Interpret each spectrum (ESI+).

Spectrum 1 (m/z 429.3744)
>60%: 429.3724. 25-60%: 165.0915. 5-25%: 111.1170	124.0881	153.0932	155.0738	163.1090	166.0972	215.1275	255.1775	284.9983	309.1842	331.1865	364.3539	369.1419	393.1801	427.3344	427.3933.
The ion is C29H49O2+. This scan alone may not settle the call. Retention time: 9.2 min.

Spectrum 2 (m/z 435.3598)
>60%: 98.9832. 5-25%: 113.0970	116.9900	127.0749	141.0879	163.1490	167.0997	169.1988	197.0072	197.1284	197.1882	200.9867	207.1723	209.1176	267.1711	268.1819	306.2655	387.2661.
Best ion formula, uncertain: C24H52O4P+. Retention time: 9.2 min.
Annotated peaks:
- 98.9832: H4O4P+
- 113.0970: C7H13O+
- 163.1490: C12H19+
- 197.1284: C8H22O3P+
- 267.1711: C12H28O4P+
Candidates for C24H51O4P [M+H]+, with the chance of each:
- Tris(2-ethylhexyl)phosphate, CCCCC(CC)COP(=O)(OCC(CC)CCCC)OCC(CC)CCCC 0.25
- didodecyl hydrogen phosphate, CCCCCCCCCCCCOP(=O)(O)OCCCCCCCCCCCC 0.05
- trioctyl phosphate, CCCCCCCCOP(=O)(OCCCCCCCC)OCCCCCCCC 0.04
- other 0.66

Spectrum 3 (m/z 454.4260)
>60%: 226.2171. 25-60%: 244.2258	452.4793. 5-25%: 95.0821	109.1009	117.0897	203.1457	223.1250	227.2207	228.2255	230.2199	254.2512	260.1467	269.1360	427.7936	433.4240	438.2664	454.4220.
Best ion formula, uncertain: C28H56NO3+. This scan alone may not settle the call. Retention time: 9.2 min.
Annotated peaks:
- 109.1009: C8H13+
- 117.0897: C6H13O2+
- 226.2171: C14H28NO+
- 244.2258: C14H30NO2+
- 454.4220: precursor

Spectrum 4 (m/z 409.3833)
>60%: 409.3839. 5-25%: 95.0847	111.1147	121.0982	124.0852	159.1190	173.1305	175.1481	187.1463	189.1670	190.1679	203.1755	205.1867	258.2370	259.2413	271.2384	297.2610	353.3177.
Best ion formula, uncertain: C30H49+. This scan alone may not settle the call. Retention time: 9.2 min.

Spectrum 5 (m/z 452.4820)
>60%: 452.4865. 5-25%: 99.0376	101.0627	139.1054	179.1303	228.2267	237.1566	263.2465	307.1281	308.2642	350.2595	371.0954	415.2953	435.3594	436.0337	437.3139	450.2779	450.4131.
Best ion formula, uncertain: C30H62NO+. This scan alone may not settle the call. Much of the strong signal is not assigned to this ion. Retention time: 9.2 min.

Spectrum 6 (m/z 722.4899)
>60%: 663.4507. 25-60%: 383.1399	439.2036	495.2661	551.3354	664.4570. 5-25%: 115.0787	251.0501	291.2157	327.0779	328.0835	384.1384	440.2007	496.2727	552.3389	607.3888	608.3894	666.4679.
Best ion formula, uncertain: C44H69NO5P+. Retention time: 9.3 min.
Annotated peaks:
- 439.2036: C26H32O4P+
- 440.2007: C25H31NO4P+
- 495.2661: C30H40O4P+
- 607.3888: C38H56O4P+
- 608.3894: C37H55NO4P+
- 663.4507: C42H64O4P+ (loss of C2H5NO)
- 666.4679: C41H65NO4P+ (loss of C3H4O)

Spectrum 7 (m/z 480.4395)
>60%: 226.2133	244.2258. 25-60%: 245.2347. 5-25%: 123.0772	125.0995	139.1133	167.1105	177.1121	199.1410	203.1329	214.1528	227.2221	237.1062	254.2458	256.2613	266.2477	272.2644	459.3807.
Best ion formula, uncertain: C30H58NO3+. This scan alone may not settle the call. Retention time: 9.3 min.
Annotated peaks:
- 244.2258: C14H30NO2+
- 254.2458: C16H32NO+
- 256.2613: C16H34NO+
- 266.2477: C17H32NO+

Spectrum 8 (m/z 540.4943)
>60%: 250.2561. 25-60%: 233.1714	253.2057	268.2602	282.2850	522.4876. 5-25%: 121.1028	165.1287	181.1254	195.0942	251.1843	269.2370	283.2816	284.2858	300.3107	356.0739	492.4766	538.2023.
Best ion formula, uncertain: C33H66NO4+. Much of the strong signal is not assigned to this ion. Retention time: 9.3 min.

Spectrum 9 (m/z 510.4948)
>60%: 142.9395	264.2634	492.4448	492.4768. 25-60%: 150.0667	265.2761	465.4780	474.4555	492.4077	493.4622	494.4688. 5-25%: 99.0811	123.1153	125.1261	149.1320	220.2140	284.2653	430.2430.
Small ions: 149.1320 C11H17+, 99.0811 C6H11O+. No confident formula. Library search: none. Retention time: 9.4 min.

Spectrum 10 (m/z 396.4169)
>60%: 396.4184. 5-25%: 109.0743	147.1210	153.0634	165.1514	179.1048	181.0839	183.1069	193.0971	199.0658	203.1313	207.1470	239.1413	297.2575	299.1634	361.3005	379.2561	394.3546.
Best ion formula, uncertain: C26H54NO+. This scan alone may not settle the call. Retention time: 9.4 min.

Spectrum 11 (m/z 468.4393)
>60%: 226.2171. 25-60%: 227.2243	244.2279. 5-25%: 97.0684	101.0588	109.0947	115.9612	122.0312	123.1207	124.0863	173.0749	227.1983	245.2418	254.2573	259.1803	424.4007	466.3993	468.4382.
Best ion formula, uncertain: C29H58NO3+. Retention time: 9.4 min.
Annotated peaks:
- 101.0588: C5H9O2+
- 226.2171: C14H28NO+
- 244.2279: C14H30NO2+
- 468.4382: precursor

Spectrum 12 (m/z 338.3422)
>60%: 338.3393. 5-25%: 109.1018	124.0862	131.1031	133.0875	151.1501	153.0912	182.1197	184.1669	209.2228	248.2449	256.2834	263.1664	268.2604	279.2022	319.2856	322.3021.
Best ion formula, uncertain: C22H44NO+. This scan alone may not settle the call. Retention time: 9.5 min.

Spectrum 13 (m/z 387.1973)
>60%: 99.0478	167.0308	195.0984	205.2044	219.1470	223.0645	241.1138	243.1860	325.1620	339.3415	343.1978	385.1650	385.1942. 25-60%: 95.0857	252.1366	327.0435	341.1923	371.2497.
Losses from the precursor: CH2O2 to 341.1923. Small ions: 95.0857 C7H11+. No confident formula. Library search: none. Retention time: 9.6 min.

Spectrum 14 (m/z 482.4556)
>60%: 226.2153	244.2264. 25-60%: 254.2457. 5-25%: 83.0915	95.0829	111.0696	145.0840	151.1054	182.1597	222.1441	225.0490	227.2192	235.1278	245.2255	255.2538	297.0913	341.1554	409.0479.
C30H60NO3+; most likely C30H59NO3 as [M+H]+. No structure assigned. Class: Fatty Acyls. This scan alone may not settle the call. Retention time: 9.7 min.
Annotated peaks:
- 226.2153: C14H28NO+
- 244.2264: C14H30NO2+
- 245.2255: C18H29+
- 254.2457: C16H32NO+

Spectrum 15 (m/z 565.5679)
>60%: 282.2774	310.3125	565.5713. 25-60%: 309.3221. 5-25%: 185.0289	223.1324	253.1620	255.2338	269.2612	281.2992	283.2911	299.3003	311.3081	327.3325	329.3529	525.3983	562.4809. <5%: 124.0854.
[M+H]+ of C36H72N2O2; probably N-[2-(hexadecanoylamino)ethyl]octadecanamide, CCCCCCCCCCCCCCCCCC(=O)NCCNC(=O)CCCCCCCCCCCCCCC or a near isomer. This scan alone may not settle the call. Retention time: 9.7 min.
Annotated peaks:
- 255.2338: C16H31O2+
- 282.2774: C18H36NO+
- 310.3125: C20H40NO+
- 329.3529: C20H45N2O+
- 565.5713: precursor
Candidates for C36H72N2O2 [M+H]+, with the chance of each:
- N-[2-(hexadecanoylamino)ethyl]octadecanamide, CCCCCCCCCCCCCCCCCC(=O)NCCNC(=O)CCCCCCCCCCCCCCC 0.74
- other 0.26

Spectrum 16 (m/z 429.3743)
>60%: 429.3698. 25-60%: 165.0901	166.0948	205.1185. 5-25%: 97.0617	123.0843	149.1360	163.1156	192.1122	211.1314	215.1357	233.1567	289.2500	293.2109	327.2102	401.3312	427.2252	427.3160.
The ion is C29H49O2+. This scan alone may not settle the call. Much of the strong signal is not assigned to this ion. Retention time: 9.8 min.

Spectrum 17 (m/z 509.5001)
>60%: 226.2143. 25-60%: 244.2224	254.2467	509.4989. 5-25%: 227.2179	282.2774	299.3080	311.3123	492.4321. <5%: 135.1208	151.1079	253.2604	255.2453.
Best ion formula, uncertain: C32H65N2O2+. This scan alone may not settle the call. Much of the strong signal is not assigned to this ion. Retention time: 9.8 min.

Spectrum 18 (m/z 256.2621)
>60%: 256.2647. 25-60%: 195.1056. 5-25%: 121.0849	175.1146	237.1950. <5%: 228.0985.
Best ion formula, uncertain: C16H34NO+. Retention time: 9.8 min.

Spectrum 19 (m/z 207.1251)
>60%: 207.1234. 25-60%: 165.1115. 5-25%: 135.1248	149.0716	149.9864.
Best ion formula, uncertain: C10H15N4O+. This scan alone may not settle the call. Retention time: 9.8 min.

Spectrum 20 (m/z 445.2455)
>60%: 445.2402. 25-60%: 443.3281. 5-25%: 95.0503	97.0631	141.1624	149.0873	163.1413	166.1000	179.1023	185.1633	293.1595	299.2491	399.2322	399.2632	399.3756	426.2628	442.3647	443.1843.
Small ions: 141.1624 C10H21+, 95.0503 C6H7O+. No confident formula. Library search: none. Retention time: 9.8 min.

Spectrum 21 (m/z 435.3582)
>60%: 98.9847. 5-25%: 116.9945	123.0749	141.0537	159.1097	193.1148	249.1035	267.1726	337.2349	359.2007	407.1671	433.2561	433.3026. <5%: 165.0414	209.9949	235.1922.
C24H52O4P+; most likely C24H51O4P as [M+H]+. No structure assigned. This scan alone may not settle the call. Retention time: 9.8 min.
Annotated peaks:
- 98.9847: H4O4P+
- 267.1726: C12H28O4P+
Candidates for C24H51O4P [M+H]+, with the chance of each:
- Tris(2-ethylhexyl)phosphate, CCCCC(CC)COP(=O)(OCC(CC)CCCC)OCC(CC)CCCC 0.43
- didodecyl hydrogen phosphate, CCCCCCCCCCCCOP(=O)(O)OCCCCCCCCCCCC 0.04
- trioctyl phosphate, CCCCCCCCOP(=O)(OCCCCCCCC)OCCCCCCCC 0.03
- other 0.50

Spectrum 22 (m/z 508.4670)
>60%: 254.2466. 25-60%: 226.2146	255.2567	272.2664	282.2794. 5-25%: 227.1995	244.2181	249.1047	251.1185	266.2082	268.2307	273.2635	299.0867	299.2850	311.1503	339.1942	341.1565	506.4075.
Best ion formula, uncertain: C32H62NO3+. This scan alone may not settle the call. Retention time: 9.9 min.
Annotated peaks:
- 226.2146: C14H28NO+
- 227.1995: C14H27O2+
- 254.2466: C16H32NO+
- 282.2794: C18H36NO+

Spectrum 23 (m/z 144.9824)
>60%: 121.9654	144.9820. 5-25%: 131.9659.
Likely inorganic or metal-containing ion. Retention time: 9.9 min.

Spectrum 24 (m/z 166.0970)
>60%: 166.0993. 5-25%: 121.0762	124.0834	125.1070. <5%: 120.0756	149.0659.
Losses from the precursor: CH3NO to 121.0762. No confident formula. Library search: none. Retention time: 9.9 min.

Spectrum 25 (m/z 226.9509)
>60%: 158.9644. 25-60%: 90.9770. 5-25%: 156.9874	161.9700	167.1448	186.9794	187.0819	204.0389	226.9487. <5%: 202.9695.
Likely inorganic or metal-containing ion. Retention time: 9.9 min.

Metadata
Organism or sample type: Homo sapiens
Acquired on: maXis
Preparation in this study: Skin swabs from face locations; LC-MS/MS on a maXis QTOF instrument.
Material: facial skin swab
Treatment: Colgate facial cleanser
Time: day 1, 8 hours after first use
Title: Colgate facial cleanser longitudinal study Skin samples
